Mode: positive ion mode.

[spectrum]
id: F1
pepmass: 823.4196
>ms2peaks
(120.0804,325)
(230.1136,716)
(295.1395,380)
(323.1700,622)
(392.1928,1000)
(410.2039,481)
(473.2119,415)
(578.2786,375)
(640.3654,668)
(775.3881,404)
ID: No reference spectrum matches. No formula scored well. By mass alone: 120.0804 C8H10N+. Possible markers: 120.0804 (phenylalanine immonium). Retention time: 4.5 min.

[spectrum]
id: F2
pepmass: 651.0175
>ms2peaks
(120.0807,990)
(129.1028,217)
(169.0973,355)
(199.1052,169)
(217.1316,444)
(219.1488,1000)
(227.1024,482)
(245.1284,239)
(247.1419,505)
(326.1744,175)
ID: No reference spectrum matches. No formula scored well. By mass alone: 169.0973 C8H13N2O2+, 120.0807 C8H10N+. Possible markers: 120.0807 (phenylalanine immonium). Retention time: 4.5 min.

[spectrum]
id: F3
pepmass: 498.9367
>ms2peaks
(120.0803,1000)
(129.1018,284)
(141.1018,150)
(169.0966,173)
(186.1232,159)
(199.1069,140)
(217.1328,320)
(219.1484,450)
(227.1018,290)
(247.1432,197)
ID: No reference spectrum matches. No formula scored well. By mass alone: 141.1018 C7H13N2O+, 129.1018 C6H13N2O+, 120.0803 C8H10N+. Possible markers: 120.0803 (phenylalanine immonium). Retention time: 4.2 min.

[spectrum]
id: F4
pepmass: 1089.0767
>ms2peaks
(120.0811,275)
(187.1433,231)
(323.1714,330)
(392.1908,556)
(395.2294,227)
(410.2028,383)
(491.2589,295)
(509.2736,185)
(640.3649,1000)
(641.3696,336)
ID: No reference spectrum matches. No formula scored well. By mass alone: 120.0811 C8H10N+. Possible markers: 120.0811 (phenylalanine immonium). Retention time: 5.2 min.

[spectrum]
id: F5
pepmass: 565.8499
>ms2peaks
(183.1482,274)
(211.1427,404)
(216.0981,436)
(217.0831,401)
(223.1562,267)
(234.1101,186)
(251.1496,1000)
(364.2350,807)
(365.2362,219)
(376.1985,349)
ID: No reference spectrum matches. No formula scored well. Retention time: 4.7 min.

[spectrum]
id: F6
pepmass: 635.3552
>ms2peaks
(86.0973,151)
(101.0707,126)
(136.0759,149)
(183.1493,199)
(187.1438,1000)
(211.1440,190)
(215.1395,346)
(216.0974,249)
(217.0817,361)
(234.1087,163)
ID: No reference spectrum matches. No formula scored well. By mass alone: 136.0759 C8H10NO+, 101.0707 C4H9N2O+. Retention time: 4.9 min.

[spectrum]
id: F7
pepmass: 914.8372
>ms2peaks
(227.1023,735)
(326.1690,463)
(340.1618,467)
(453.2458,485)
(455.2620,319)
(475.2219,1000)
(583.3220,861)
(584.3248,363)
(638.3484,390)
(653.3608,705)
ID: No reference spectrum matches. No formula scored well. Retention time: 5.1 min.

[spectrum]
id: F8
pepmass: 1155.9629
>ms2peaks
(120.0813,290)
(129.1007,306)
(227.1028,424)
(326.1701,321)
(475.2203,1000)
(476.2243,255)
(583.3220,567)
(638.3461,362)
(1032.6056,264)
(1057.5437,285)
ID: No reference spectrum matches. No formula scored well. By mass alone: 120.0813 C8H10N+. Possible markers: 120.0813 (phenylalanine immonium). Retention time: 5.4 min.

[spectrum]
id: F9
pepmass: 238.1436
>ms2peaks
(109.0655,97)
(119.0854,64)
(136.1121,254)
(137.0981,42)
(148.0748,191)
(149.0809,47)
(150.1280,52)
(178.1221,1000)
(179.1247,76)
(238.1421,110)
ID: Likely formula C13H19NO3 ([M+H]+, ion C13H20NO3+). Confidence 0.86. Retention time: 5.5 min.

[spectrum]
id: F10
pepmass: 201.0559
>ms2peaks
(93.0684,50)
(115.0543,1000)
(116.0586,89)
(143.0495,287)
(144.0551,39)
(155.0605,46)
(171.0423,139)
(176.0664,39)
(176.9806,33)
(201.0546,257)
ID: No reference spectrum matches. No formula scored well. Precursor loses C3H2O3 to 115.0543. By mass alone: 115.0543 C9H7+. Retention time: 6.1 min.

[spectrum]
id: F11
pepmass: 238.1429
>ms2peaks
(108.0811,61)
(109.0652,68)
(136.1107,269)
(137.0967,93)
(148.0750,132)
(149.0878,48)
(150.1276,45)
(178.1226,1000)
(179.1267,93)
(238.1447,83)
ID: Likely formula C13H19NO3 ([M+H]+, ion C13H20NO3+). Confidence 0.85. Retention time: 5.5 min.

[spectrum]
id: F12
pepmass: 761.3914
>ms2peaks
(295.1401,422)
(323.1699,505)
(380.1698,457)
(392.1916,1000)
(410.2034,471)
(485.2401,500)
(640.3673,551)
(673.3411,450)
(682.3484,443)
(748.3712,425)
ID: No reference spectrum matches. No formula scored well. Retention time: 4.4 min.

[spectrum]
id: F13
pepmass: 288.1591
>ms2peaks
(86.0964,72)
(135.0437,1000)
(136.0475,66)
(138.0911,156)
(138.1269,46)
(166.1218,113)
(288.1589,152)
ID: Likely Piperanine, O=C(C=CCCc1ccc2c(c1)OCO2)N1CCCCC1 (C17H21NO3, [M+H]+). Likely class: Benzodioxoles. Confidence 0.83. Retention time: 5.9 min.
Possible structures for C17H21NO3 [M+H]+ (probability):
  Piperanine, O=C(C=CCCc1ccc2c(c1)OCO2)N1CCCCC1 0.83
  something else 0.17

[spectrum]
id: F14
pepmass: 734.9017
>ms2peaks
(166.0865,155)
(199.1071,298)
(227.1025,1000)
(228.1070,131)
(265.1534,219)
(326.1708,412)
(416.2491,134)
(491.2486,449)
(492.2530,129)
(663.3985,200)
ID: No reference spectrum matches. No formula scored well. By mass alone: 166.0865 C9H12NO2+. Retention time: 5.1 min.

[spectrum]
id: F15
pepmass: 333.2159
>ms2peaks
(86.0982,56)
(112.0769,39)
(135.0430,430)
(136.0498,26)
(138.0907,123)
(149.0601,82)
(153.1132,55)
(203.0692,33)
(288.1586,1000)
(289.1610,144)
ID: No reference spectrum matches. No formula scored well. Precursor loses C2H7N to 288.1586. By mass alone: 153.1132 C7H13N4+. Retention time: 6.0 min.

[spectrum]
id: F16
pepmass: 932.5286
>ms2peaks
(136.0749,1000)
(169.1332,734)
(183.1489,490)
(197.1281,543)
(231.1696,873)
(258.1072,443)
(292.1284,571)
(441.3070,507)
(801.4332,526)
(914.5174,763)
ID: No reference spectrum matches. No formula scored well. Precursor loses H2O to 914.5174. By mass alone: 169.1332 C9H17N2O+. Retention time: 5.5 min.

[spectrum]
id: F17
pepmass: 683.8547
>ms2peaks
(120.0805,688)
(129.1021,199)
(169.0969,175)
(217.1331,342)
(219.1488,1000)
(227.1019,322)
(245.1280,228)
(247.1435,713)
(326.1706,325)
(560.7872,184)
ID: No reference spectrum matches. No formula scored well. By mass alone: 169.0969 C8H13N2O2+, 129.1021 C6H13N2O+, 120.0805 C8H10N+. Possible markers: 120.0805 (phenylalanine immonium). Retention time: 4.5 min.

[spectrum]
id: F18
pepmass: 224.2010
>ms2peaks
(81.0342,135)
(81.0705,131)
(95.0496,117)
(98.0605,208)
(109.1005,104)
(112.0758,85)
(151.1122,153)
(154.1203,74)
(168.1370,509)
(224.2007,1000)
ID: Probably FA 10:2 amide of isobutylamine, C14H25NO, as [M+H]+. Confidence 0.77. Retention time: 6.8 min.

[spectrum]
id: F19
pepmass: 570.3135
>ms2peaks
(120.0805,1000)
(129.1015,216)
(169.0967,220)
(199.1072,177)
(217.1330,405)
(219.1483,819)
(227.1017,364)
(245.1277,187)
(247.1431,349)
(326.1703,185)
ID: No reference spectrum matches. No formula scored well. By mass alone: 169.0967 C8H13N2O2+, 120.0805 C8H10N+. Possible markers: 120.0805 (phenylalanine immonium). Retention time: 4.3 min.

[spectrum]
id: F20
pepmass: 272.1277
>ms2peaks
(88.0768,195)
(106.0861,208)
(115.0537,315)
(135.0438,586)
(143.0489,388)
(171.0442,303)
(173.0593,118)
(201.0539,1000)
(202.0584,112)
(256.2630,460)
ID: Likely Piperyline, O=C(C=CC=Cc1ccc2c(c1)OCO2)N1CCCC1 (C16H17NO3, [M+H]+). Likely class: Benzodioxoles. Confidence 0.88. Retention time: 5.7 min.
Possible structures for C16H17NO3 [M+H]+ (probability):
  Piperyline, O=C(C=CC=Cc1ccc2c(c1)OCO2)N1CCCC1 0.88
  something else 0.12

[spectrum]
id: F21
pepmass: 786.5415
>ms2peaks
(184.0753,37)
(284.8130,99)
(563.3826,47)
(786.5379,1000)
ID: Tentative composition C46H77NO7P+. A better scan would help confirm this. Retention time: 10.1 min.

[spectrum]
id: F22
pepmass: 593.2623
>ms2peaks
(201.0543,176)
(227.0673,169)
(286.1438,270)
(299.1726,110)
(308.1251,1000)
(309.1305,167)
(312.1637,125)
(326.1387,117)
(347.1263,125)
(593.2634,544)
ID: Tentative composition C34H38N2NaO6+. Likely class: Benzodioxoles. Confidence 0.88. Retention time: 7.0 min.

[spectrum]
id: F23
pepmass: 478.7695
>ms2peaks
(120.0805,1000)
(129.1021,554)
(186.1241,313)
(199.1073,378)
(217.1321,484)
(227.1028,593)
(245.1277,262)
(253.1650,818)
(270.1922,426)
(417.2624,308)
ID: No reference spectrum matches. No formula scored well. By mass alone: 129.1021 C6H13N2O+, 120.0805 C8H10N+. Possible markers: 120.0805 (phenylalanine immonium). Retention time: 4.6 min.

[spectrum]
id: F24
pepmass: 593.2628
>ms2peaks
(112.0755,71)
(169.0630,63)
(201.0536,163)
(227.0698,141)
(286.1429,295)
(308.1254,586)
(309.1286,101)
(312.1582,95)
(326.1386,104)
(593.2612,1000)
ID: Tentative composition C34H38N2NaO6+. Likely class: Benzodioxoles. Confidence 0.88. Retention time: 7.2 min.

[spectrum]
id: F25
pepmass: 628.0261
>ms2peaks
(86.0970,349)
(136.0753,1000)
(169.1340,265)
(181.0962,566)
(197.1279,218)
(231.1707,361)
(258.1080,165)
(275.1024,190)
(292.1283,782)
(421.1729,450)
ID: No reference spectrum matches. No formula scored well. By mass alone: 169.1340 C9H17N2O+, 136.0753 C8H10NO+, 86.0970 C5H12N+. Possible markers: 136.0753 (tyrosine immonium), 86.0970 (leucine or isoleucine immonium). Retention time: 4.9 min.

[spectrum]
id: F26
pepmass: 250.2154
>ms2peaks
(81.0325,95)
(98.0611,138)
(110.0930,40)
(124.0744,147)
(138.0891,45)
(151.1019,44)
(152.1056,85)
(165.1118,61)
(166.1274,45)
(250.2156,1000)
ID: Tentative composition C16H28NO+. A better scan would help confirm this. Retention time: 7.4 min.

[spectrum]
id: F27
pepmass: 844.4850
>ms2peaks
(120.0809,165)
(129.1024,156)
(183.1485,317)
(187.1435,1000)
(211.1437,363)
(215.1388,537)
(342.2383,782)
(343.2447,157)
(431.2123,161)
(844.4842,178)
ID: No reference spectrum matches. No formula scored well. By mass alone: 129.1024 C6H13N2O+, 120.0809 C8H10N+. Possible markers: 120.0809 (phenylalanine immonium). Retention time: 5.1 min.

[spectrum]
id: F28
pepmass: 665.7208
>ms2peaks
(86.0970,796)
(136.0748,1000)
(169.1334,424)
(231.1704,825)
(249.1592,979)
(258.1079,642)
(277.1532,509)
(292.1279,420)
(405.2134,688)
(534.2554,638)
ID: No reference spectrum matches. No formula scored well. By mass alone: 169.1334 C9H17N2O+, 86.0970 C5H12N+. Possible markers: 86.0970 (leucine or isoleucine immonium). Retention time: 4.9 min.

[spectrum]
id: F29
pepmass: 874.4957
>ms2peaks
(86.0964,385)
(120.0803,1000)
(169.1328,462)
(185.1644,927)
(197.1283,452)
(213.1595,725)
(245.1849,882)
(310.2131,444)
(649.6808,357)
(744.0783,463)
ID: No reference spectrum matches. No formula scored well. By mass alone: 120.0803 C8H10N+, 86.0964 C5H12N+. Possible markers: 120.0803 (phenylalanine immonium), 86.0964 (leucine or isoleucine immonium). Retention time: 4.7 min.

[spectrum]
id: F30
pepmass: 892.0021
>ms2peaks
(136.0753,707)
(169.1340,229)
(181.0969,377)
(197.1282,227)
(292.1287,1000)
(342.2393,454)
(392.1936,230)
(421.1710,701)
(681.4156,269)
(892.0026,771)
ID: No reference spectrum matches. No formula scored well. By mass alone: 169.1340 C9H17N2O+, 136.0753 C8H10NO+. Possible markers: 136.0753 (tyrosine immonium). Retention time: 4.8 min.

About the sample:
Source given for the study: food metagenome
Instrument: maXis
Study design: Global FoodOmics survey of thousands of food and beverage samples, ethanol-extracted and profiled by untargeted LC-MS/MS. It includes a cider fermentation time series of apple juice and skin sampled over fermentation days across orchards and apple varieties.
Material: food
Method: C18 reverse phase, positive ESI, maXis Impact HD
Extract: ethanol-water
Study: GFOP - Food - Plate1-26;28
Keywords: Food, Global FoodOmics, GFOP, Beverage
Repository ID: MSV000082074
